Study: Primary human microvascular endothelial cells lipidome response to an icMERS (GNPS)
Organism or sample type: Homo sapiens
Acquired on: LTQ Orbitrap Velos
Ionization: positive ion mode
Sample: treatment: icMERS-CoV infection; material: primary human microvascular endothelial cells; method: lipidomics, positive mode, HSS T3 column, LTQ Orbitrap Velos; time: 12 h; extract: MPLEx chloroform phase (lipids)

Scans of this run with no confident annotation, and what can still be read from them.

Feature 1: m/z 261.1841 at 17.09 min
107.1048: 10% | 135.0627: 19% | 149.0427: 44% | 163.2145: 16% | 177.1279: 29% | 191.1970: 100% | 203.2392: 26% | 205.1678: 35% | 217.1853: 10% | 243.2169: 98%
Composition C17H25O2+; not identified further. This scan alone may not settle the call. Much of the strong signal is not assigned to this ion.

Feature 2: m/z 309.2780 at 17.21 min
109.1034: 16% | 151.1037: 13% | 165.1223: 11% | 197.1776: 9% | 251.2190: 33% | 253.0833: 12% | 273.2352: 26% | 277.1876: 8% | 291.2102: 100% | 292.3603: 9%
Tentative composition C20H37O2+. Much of the strong signal is not assigned to this ion.

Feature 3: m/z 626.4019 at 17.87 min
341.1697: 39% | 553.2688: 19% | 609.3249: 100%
Composition C37H56NO7+; not identified further. This scan alone may not settle the call. Much of the strong signal is not assigned to this ion.

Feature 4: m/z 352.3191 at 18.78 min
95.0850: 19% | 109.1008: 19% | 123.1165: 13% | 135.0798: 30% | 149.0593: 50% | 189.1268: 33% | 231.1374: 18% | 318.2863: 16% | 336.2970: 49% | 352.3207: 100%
Composition C22H42NO2+; not identified further. This scan alone may not settle the call.

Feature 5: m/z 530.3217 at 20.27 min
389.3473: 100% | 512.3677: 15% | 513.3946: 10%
Composition C27H49NO7P+; not identified further. This scan alone may not settle the call.

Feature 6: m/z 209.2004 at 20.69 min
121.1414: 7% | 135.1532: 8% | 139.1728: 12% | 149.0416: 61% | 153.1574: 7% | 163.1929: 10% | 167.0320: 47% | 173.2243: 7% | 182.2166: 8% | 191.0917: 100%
Composition C13H25N2+; not identified further. This scan alone may not settle the call. Much of the strong signal is not assigned to this ion.

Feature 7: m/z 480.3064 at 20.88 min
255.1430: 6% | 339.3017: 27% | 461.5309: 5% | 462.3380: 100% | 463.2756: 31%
Tentative composition C23H47NO7P+. This scan alone may not settle the call. Much of the strong signal is not assigned to this ion.

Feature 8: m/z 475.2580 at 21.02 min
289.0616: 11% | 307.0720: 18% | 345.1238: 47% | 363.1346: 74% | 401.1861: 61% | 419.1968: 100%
Tentative formulas, best first: C27H40O5P+ (97% of fragment height). If right, neutral C27H39O5P, [M+H]+. Assuming C27H40O5P+: fragment formulas: 419.1968 C23H32O5P+, 401.1861 C23H30O4P+, 363.1346 C19H24O5P+, 345.1238 C19H22O4P+, 307.0720 C15H16O5P+, 289.0616 C15H14O4P+. Neutral losses: C4H8 to 419.1968.
